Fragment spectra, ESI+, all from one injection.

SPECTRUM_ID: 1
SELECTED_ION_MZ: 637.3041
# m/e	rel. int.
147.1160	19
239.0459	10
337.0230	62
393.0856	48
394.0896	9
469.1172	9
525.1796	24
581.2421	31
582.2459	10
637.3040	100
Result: Ion formula probably C33H51O8P2+. Confidence 0.58. RT 901 s.
Peaks: 147.1160 = C11H15+; 393.0856 = C15H23O8P2+; 469.1172 = C21H27O8P2+; 525.1796 = C25H35O8P2+; 581.2421 = C29H43O8P2+ (loss of C4H8); 637.3040 = C33H51O8P2+ precursor
Possible structures for C33H50O8P2 [M+H]+ (probability): 47% CC(C)(C)c1ccc(OP2(=O)OCC3(CO2)COP(=O)(Oc2ccc(C(C)(C)C)cc2C(C)(C)C)OC3)c(C(C)(C)C)c1; 53% other

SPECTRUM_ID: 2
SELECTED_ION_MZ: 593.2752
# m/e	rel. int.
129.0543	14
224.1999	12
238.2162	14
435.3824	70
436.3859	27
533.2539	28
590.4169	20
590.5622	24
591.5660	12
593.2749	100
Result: Neutral losses: C2H4O2 to 533.2539. RT 905 s.

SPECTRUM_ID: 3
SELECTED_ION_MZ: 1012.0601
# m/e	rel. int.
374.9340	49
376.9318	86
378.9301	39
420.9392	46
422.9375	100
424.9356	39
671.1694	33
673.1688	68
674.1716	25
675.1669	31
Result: Not annotated. RT 909 s.

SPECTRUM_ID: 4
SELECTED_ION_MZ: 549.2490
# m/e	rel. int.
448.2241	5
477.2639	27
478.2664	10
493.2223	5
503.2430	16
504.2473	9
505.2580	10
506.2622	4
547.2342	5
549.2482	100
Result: Tentatively C=Cc1c(C)c2cc3nc4c5c6nc(cc7[nH]c(cc1[nH]2)c(C)c7CC)C(C)=C6C(=O)OC5(O)C(=O)CCC4C3C or a related isomer (C33H32N4O4, [M+H]+). Class: Tetrapyrroles and derivatives. Confidence 0.50. RT 926 s.
Peaks: 477.2639 = C31H33N4O+ (loss of C2O3); 493.2223 = C30H29N4O3+ (loss of C3H4O); 503.2430 = C32H31N4O2+ (loss of CH2O2); 505.2580 = C32H33N4O2+ (loss of CO2); 549.2482 = C33H33N4O4+ precursor
Possible structures for C33H32N4O4 [M+H]+ (probability): 35% C=Cc1c(C)c2cc3nc4c5c6nc(cc7[nH]c(cc1[nH]2)c(C)c7CC)C(C)=C6C(=O)OC5(O)C(=O)CCC4C3C; 4% C=CC1=C(C)c2cc3[nH]c(c4c5[nH]c(cc6nc(cc1n2)C(C)=C6CC)c(C)c5C(=O)OC4=O)C(CCC=O)C3C (in silico); 61% other

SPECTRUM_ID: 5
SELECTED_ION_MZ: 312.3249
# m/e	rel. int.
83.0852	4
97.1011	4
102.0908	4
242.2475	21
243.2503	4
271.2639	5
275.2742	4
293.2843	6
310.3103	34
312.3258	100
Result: Composition C20H42NO+; not identified further. RT 939 s.

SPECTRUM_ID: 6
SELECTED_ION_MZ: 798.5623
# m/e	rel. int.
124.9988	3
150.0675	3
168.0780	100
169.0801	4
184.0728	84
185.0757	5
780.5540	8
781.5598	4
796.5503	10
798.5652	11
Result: Probably PC 36:4;O, C44H80NO9P, as [M+H]+. Confidence 0.74. RT 940 s.
Peaks: 168.0780 = C5H15NO3P+; 184.0728 = C5H15NO4P+; 780.5540 = C44H79NO8P+ (loss of H2O); 798.5652 = C44H81NO9P+ precursor

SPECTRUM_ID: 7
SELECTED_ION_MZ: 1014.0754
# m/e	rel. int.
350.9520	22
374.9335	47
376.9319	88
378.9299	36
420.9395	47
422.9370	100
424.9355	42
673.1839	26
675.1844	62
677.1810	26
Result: Unknown. RT 952 s.

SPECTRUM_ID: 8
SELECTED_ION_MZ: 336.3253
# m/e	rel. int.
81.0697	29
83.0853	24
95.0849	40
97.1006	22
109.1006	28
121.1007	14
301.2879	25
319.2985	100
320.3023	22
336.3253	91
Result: Tentatively the lipid FA 22:2 amide (C22H41NO, [M+H]+). Confidence 0.60. RT 953 s.
Peaks: 81.0697 = C6H9+; 83.0853 = C6H11+; 95.0849 = C7H11+; 97.1006 = C7H13+; 109.1006 = C8H13+; 121.1007 = C9H13+; 301.2879 = C22H37+ (loss of H2O + NH3); 319.2985 = C22H39O+ (loss of NH3); 336.3253 = C22H42NO+ precursor

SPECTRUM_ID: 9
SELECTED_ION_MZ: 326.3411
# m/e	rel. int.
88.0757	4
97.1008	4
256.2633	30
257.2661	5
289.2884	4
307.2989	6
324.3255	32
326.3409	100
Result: C21H44NO+; most likely C21H43NO as [M+H]+. No structure assigned. RT 973 s.

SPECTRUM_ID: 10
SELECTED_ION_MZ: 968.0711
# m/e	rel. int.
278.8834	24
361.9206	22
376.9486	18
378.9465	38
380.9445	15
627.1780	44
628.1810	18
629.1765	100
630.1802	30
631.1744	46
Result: No confident match or formula. RT 974 s.

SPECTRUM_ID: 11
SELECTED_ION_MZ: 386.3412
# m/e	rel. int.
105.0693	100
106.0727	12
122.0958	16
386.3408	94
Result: Tentatively the lipid FA 18:1 amide of phenethylamine (C26H43NO, [M+H]+). Confidence 0.66. RT 984 s.
Peaks: 105.0693 = C8H9+; 122.0958 = C8H12N+; 386.3408 = C26H44NO+ precursor

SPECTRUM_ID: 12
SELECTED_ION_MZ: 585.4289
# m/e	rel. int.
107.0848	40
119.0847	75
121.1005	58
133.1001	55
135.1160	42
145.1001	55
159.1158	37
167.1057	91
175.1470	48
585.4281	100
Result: Tentatively Antheraxanthin, CC(C=CC=C(C)C=CC1=C(C)CC(O)CC1(C)C)=CC=CC=C(C)C=CC=C(C)C=CC12OC1(C)CC(O)CC2(C)C (C40H56O3, [M+H]+). Class: Prenol lipids. Confidence 0.51. RT 1006 s.
Peaks: 107.0848 = C8H11+; 119.0847 = C9H11+; 121.1005 = C9H13+; 133.1001 = C10H13+; 135.1160 = C10H15+; 145.1001 = C11H13+; 159.1158 = C12H15+; 167.1057 = C10H15O2+; 175.1470 = C13H19+; 585.4281 = C40H57O3+ precursor
Possible structures for C40H56O3 [M+H]+ (probability): 51% Antheraxanthin, CC(C=CC=C(C)C=CC1=C(C)CC(O)CC1(C)C)=CC=CC=C(C)C=CC=C(C)C=CC12OC1(C)CC(O)CC2(C)C; 14% Flavoxanthin, CC(C=CC=C(C)C=CC1C(C)=CC(O)CC1(C)C)=CC=CC=C(C)C=CC=C(C)C1C=C2C(C)(C)CC(O)CC2(C)O1; 7% CC(C=CC=C(C)C=CC1C(C)=CC(O)CC1(C)C)=CC=CC=C(C)C=CC=C(C)C=CC1(O)C(C)=CC(O)CC1(C)C; 28% other

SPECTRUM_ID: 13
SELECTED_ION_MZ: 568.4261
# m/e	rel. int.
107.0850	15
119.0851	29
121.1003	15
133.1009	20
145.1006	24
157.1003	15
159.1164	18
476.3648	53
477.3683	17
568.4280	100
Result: Unassigned. RT 1011 s.

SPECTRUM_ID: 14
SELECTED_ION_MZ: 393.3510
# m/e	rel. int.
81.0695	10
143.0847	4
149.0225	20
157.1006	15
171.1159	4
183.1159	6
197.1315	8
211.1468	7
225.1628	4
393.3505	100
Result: Composition C29H45+; not identified further. Confidence 0.99. RT 1018 s.
Peaks: 81.0695 = C6H9+; 143.0847 = C11H11+; 157.1006 = C12H13+; 171.1159 = C13H15+; 183.1159 = C14H15+; 197.1315 = C15H17+; 211.1468 = C16H19+; 225.1628 = C17H21+; 393.3505 = C29H45+ precursor
Possible structures for C29H44 [M+H]+ (probability): 20% CCC(CCC(C)C1CCC2C3=C(CCC21C)C1(C)CC=CC=C1C=C3)C(C)C; 80% other

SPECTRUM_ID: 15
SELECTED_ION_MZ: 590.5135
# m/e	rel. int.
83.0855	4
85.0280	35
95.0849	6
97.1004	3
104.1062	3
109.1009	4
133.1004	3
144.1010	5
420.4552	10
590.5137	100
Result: Ranked ion formulas (unconfirmed): C37H68NO4+ (score 0.66, explains 100%). If C37H68NO4+: main product ions: 420.4552 C29H58N+, 133.1004 C10H13+, 109.1009 C8H13+, 97.1004 C7H13+, 95.0849 C7H11+, 85.0280 C4H5O2+, 83.0855 C6H11+. RT 1019 s.

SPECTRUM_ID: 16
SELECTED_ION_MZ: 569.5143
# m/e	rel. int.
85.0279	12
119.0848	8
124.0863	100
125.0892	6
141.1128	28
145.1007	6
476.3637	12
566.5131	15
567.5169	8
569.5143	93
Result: Ion formula probably C36H65N4O+. This scan alone may not settle the call. Confidence 0.67. RT 1038 s.
Peaks: 119.0848 = C9H11+; 124.0863 = C6H10N3+; 141.1128 = C6H13N4+; 145.1007 = C11H13+; 569.5143 = C36H65N4O+ precursor

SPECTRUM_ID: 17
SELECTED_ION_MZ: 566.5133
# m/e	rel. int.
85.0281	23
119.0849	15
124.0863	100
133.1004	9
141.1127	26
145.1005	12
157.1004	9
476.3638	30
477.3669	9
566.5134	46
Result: Ranked ion formulas (unconfirmed): C35H68NO4+ (score 0.50, explains 88%). If C35H68NO4+: main product ions: 157.1004 C12H13+, 145.1005 C11H13+, 133.1004 C10H13+, 119.0849 C9H11+, 85.0281 C4H5O2+. RT 1039 s.

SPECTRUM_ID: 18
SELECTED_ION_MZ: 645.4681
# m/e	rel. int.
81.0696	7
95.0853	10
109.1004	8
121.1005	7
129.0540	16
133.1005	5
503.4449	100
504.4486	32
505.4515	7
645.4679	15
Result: Ion formula probably C37H66NaO7+. Confidence 0.52. RT 1045 s.
Peaks: 81.0696 = C6H9+; 95.0853 = C7H11+; 109.1004 = C8H13+; 121.1005 = C9H13+; 129.0540 = C6H9O3+; 133.1005 = C10H13+; 645.4679 = C37H66NaO7+ precursor

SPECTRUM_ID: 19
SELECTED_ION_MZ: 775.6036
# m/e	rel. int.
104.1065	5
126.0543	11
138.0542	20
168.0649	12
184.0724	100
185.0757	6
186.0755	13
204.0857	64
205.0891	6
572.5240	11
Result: Neutral losses: C8H13NO5 to 572.5240. By mass alone: 104.1065 C5H14NO+. RT 1045 s.

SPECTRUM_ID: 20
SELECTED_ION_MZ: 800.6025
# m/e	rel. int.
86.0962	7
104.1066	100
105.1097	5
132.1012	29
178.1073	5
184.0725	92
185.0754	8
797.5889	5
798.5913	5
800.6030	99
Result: By mass alone: 104.1066 C5H14NO+, 86.0962 C5H12N+. RT 1052 s.

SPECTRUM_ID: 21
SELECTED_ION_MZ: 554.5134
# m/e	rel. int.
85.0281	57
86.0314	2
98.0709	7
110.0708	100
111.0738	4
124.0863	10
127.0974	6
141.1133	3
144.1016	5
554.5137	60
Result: Ion formula probably C34H68NO4+. Class: Fatty Acyls. Confidence 0.88. RT 1054 s.
Peaks: 85.0281 = C4H5O2+; 144.1016 = C7H14NO2+; 554.5137 = C34H68NO4+ precursor

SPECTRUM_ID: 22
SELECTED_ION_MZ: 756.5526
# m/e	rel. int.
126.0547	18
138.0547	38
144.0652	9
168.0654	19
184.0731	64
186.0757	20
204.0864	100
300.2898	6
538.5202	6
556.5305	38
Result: Ion formula probably C42H79NO8P+. This scan alone may not settle the call. Confidence 0.72. RT 1067 s.
Peaks: 126.0547 = C6H8NO2+; 138.0547 = C7H8NO2+; 144.0652 = C6H10NO3+; 168.0654 = C8H10NO3+; 184.0731 = C5H15NO4P+; 204.0864 = C8H14NO5+; 300.2898 = C18H38NO2+; 538.5202 = C34H68NO3+; 556.5305 = C34H70NO4+

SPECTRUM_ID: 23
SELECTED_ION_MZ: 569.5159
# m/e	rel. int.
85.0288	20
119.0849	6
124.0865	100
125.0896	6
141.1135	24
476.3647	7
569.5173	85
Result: Ion formula probably C36H65N4O+. Confidence 0.73. RT 1068 s.
Peaks: 119.0849 = C9H11+; 124.0865 = C6H10N3+; 141.1135 = C6H13N4+; 569.5173 = C36H65N4O+ precursor

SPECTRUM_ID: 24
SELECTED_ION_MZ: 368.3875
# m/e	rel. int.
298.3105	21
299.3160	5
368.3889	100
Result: C24H50NO+; most likely C24H49NO as [M+H]+. No structure assigned. Class: Fatty Acyls. Confidence 0.99. RT 1070 s.
Peaks: 298.3105 = C19H40NO+ (loss of C5H10); 368.3889 = C24H50NO+ precursor
Possible structures for C24H49NO [M+H]+ (probability): 13% amylamine-C19:0, CCCCCCCCCCCCCCCCCCC(=O)NCCCCC; 4% CCCCCCCCCCCCCCCCCCC(=O)NCCC(C)C (in silico); 3% CCCCCCCCCCCCCCCCCCC(=O)NCC(C)CC (in silico); 80% other

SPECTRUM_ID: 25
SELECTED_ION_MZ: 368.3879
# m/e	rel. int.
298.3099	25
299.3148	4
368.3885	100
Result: C24H50NO+; most likely C24H49NO as [M+H]+. No structure assigned. Class: Fatty Acyls. Confidence 0.99. RT 1071 s.
Peaks: 298.3099 = C19H40NO+ (loss of C5H10); 368.3885 = C24H50NO+ precursor
Possible structures for C24H49NO [M+H]+ (probability): 13% amylamine-C19:0, CCCCCCCCCCCCCCCCCCC(=O)NCCCCC; 4% CCCCCCCCCCCCCCCCCCC(=O)NCCC(C)C (in silico); 3% CCCCCCCCCCCCCCCCCCC(=O)NCC(C)CC (in silico); 80% other

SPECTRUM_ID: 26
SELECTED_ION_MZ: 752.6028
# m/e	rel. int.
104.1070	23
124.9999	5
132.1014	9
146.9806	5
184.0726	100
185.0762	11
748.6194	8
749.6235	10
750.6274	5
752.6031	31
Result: By mass alone: 104.1070 C5H14NO+. Ranked ion formulas (unconfirmed): C42H83NNaO8+ (score 0.08, explains 77%). RT 1085 s.

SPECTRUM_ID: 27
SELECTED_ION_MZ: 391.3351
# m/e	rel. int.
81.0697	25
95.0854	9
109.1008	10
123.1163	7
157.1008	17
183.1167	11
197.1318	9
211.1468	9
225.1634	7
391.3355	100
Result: Ion formula probably C29H43+. Class: Steroids and steroid derivatives. Confidence 0.76. RT 1086 s.
Peaks: 81.0697 = C6H9+; 95.0854 = C7H11+; 109.1008 = C8H13+; 123.1163 = C9H15+; 157.1008 = C12H13+; 183.1167 = C14H15+; 197.1318 = C15H17+; 211.1468 = C16H19+; 225.1634 = C17H21+; 391.3355 = C29H43+ precursor

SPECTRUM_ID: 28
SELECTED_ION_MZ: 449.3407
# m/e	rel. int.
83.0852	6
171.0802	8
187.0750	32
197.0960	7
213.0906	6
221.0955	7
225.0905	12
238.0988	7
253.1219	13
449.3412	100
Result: C31H45O2+; most likely C31H44O2 as [M+H]+. No structure assigned. Class: Prenol lipids. Confidence 0.71. RT 1091 s.
Peaks: 83.0852 = C6H11+; 171.0802 = C12H11O+; 187.0750 = C12H11O2+; 197.0960 = C14H13O+; 213.0906 = C14H13O2+; 221.0955 = C16H13O+; 225.0905 = C15H13O2+; 253.1219 = C17H17O2+; 449.3412 = C31H45O2+ precursor
Possible structures (probability): 30% CC(=CCC1=C(C)C(=O)c2ccccc2C1=O)CCC=C(C)CCCC(C)CCCC(C)C as [M+H]+; 4% CC1=C(C=CC(C)(O)CCCC(C)CCCC(C)CCCC(C)C)C(=O)c2ccccc2C1=O as [M+H-H2O]+; 66% other

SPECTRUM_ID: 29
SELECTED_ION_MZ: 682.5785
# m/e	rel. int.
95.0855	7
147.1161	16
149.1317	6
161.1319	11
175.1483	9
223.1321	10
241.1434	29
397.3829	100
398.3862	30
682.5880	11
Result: By mass alone: 95.0855 C7H11+. Ranked ion formulas (unconfirmed): C44H76NO4+ (score 0.42, explains 96%). RT 1096 s.

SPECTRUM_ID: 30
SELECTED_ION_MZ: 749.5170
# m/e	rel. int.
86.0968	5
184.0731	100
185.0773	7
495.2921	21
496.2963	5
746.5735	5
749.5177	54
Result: Tentatively the lipid SM 37:7;O3 (C42H73N2O7P, [M+H]+). Confidence 0.60. RT 1116 s.
Peaks: 86.0968 = C5H12N+; 184.0731 = C5H15NO4P+; 495.2921 = C26H44N2O5P+; 749.5177 = C42H74N2O7P+ precursor

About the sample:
Source: Pseudoceratina (sponge)
Preparation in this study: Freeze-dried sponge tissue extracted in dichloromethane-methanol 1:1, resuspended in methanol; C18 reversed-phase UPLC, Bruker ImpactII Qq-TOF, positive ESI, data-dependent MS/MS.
Extract: dichloromethane-methanol (1:1)
Setting: Solomon Islands
Material: frozen sponge tissue
Method: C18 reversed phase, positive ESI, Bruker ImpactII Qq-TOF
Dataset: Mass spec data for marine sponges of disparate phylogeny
